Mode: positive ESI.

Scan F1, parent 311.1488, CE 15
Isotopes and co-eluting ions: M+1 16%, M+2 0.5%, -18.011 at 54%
159.119:100 145.102:98[C11H13+] 147.121:90 163.111:83[C11H15O+] 107.085:82[C8H11+] 119.085:80[C9H11+] 105.069:80[C8H9+] 135.117:75[C10H15+] 131.085:69[C10H11+] 209.869:67 129.069:66[C10H9+] 133.102:62[C10H13+] 141.071:59[C11H9+] 117.070:49[C9H9+]
Tentative composition C16H23O6+. Confidence 0.87. Retention 273 s.

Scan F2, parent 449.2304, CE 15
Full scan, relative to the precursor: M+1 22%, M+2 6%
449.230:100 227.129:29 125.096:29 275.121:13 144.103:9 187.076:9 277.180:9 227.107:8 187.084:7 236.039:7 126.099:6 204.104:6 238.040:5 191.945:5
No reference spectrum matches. Ranked ion formulas (unconfirmed): C20H37N2O7S+ (score 0.09, explains 76%). Low-mass fragments fit 144.103 C7H14NO2+. Retention 277 s.

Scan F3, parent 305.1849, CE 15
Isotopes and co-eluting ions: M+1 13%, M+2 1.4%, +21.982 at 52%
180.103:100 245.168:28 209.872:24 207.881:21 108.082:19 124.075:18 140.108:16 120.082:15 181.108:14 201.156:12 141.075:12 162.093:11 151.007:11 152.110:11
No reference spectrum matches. Ranked ion formulas (unconfirmed): C17H25N2O3+ (score 0.18, explains 45%). Low-mass fragments fit 120.082 C8H10N+, 108.082 C7H10N+. Retention 283 s.

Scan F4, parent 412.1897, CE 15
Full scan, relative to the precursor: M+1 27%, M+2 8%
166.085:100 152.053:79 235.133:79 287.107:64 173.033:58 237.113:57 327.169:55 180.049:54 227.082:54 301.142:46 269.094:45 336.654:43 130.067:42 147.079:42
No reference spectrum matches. Ranked ion formulas (unconfirmed): C19H30N3O5S+ (score 0.13, explains 78%). Retention 285 s.

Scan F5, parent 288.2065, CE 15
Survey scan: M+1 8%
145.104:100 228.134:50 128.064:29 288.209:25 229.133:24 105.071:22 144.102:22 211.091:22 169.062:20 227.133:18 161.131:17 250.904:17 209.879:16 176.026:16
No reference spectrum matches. No confident formula. Neutral losses: C3H9N to 229.133. Low-mass fragments fit 105.071 C8H9+. Retention 298 s.

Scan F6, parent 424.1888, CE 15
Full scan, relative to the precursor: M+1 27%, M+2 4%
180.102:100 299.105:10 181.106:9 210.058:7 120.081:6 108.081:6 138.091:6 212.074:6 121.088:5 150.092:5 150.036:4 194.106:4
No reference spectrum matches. Ranked ion formulas (unconfirmed): C20H30N3O5S+ (score 0.16, explains 97%). Low-mass fragments fit 120.081 C8H10N+, 108.081 C7H10N+. Retention 299 s.

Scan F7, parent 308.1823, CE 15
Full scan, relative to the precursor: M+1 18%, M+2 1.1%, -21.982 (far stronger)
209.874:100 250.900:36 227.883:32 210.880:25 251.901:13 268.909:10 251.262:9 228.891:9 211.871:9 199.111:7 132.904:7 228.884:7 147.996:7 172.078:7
Tentative composition C15H27NNaO4+. This ion alone may not settle the call. Some main peaks are unassigned, so the spectrum may be mixed. Retention 300 s.

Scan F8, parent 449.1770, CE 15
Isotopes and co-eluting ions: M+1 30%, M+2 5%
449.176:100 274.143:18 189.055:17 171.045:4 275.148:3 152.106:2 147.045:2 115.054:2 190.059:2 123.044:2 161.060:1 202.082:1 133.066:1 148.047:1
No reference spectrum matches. Ranked ion formulas (unconfirmed): C18H29N2O11+ (score 0.33, explains 94%). Retention 301 s.

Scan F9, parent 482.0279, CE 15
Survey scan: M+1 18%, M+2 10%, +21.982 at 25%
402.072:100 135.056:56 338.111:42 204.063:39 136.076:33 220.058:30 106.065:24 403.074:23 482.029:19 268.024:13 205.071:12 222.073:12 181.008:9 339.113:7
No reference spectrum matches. No confident formula. Neutral losses: SO3 to 402.072. Low-mass fragments fit 106.065 C7H8N+. Retention 305 s.

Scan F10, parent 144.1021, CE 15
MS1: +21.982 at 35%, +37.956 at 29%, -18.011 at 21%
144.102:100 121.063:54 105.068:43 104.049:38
Tentative composition C7H14NO2+. Some main peaks are unassigned, so the spectrum may be mixed. Retention 315 s.

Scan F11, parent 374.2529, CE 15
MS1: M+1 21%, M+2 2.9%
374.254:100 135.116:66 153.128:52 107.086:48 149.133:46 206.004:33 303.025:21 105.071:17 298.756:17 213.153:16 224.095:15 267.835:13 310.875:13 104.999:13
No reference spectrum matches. No confident formula. Low-mass fragments fit 149.133 C11H17+, 107.086 C8H11+, 105.071 C8H9+. Retention 323 s.

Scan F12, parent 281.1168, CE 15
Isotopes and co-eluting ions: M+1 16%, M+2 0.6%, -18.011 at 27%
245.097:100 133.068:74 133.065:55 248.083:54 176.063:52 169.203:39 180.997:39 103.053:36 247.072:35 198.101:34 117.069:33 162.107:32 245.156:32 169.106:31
Tentative composition C18H17O3+. Some main peaks are unassigned, so the spectrum may be mixed. Retention 328 s.

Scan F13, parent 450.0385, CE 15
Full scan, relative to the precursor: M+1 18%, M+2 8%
236.035:100 370.083:66[C16H15F3N3O2S+ (SO3 lost)] 135.056:29 337.102:24 371.086:14 336.095:11[C16H13F3N3O2+] 237.039:9 136.076:8 152.016:7 204.064:5 254.092:5 253.084:5[C14H12F3O+] 338.106:5 450.037:4[precursor]
[M+H]+ of C16H14F3N3O5S2; a weak lead is Cc1c(OCC(F)(F)F)ccnc1CSc1nc2ccc(OS(=O)(=O)O)cc2[nH]1 or something close to it. Likely class: Benzimidazoles. Confidence 0.52. Retention 329 s.
Possible structures for C16H14F3N3O5S2 [M+H]+ (probability): Cc1c(OCC(F)(F)F)ccnc1CSc1nc2ccc(OS(=O)(=O)O)cc2[nH]1 0.22 | Cc1c(OCC(F)(F)F)ccnc1CSc1nc2c(OS(=O)(=O)O)cccc2[nH]1 0.22 | other 0.56

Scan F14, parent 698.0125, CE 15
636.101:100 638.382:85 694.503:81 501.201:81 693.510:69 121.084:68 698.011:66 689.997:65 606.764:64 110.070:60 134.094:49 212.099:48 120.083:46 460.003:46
Reads as multiply charged ion. This ion alone may not settle the call. Confidence 0.90. The spectrum may be mixed. Retention 331 s.

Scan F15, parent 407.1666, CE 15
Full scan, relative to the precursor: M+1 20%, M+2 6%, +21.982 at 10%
231.134:100[C13H20NaO2+] 233.113:16[C12H18NaO3+] 274.144:16 107.085:10[C8H11+] 232.136:9 217.028:8 121.102:8[C9H13+] 197.843:8 275.156:8 218.042:7 131.090:7 232.144:7 123.046:7 335.091:7
Tentative composition C19H28NaO8+. The call may need more than this one scan. Confidence 0.66. Retention 334 s.

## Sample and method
Mass spectrometer: Waters SYNAPT G2-S
